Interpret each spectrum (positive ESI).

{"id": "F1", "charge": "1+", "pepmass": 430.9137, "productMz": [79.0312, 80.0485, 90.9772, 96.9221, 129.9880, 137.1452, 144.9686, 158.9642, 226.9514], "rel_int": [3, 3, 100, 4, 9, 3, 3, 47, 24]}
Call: Reads as salt cluster ion (C6H6O12Na7+). Eluted at 12.2 min.

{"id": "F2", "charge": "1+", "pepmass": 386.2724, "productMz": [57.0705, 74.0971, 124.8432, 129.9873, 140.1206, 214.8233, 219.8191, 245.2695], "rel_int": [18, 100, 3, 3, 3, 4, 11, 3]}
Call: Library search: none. Candidate ion formulas, none certain: C21H40NO3S+, score 0.56. The first would be C21H39NO3S as [M+H]+. Under C21H40NO3S+: fragments: 74.0971 C4H12N+, 57.0705 C4H9+. Eluted at 12.2 min.

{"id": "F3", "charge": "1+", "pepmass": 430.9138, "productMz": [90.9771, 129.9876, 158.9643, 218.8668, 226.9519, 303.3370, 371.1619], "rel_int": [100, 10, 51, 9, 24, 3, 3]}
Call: Reads as salt cluster ion (C6H6O12Na7+). Eluted at 12.3 min.

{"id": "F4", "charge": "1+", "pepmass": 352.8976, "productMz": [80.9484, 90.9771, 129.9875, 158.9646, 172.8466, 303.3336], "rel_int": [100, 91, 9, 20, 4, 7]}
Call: Likely inorganic or metal-containing ion. Eluted at 12.1 min.

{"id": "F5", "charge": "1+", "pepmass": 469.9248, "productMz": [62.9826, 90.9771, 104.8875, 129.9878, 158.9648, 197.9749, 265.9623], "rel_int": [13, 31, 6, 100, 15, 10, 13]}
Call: Likely inorganic or metal-containing ion. Eluted at 12.2 min.

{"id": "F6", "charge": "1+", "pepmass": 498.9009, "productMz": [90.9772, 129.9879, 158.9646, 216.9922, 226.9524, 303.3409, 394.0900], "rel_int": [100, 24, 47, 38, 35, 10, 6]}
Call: Reads as salt cluster ion (C7H3O10F6Na6+). Eluted at 12.2 min.

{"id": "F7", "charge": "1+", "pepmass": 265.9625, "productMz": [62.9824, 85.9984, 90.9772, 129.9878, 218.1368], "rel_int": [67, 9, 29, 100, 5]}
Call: Likely inorganic or metal-containing ion. Eluted at 12.2 min.

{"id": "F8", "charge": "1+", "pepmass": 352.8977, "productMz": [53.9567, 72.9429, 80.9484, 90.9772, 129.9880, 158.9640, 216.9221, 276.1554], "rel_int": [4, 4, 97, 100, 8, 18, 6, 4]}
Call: Likely inorganic or metal-containing ion. Eluted at 12.3 min.

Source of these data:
Source given for the study: environmental samples
Instrument: Q Exactive HF
Preparation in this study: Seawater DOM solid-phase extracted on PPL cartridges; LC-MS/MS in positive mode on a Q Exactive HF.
Material: seawater dissolved organic matter
Extract: PPL solid-phase extraction
Method: LC-MS/MS positive mode, Q Exactive HF
Setting: incubation experiment E1
Project: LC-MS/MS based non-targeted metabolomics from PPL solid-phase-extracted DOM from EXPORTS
Keywords: DOM, LC-MS/MS
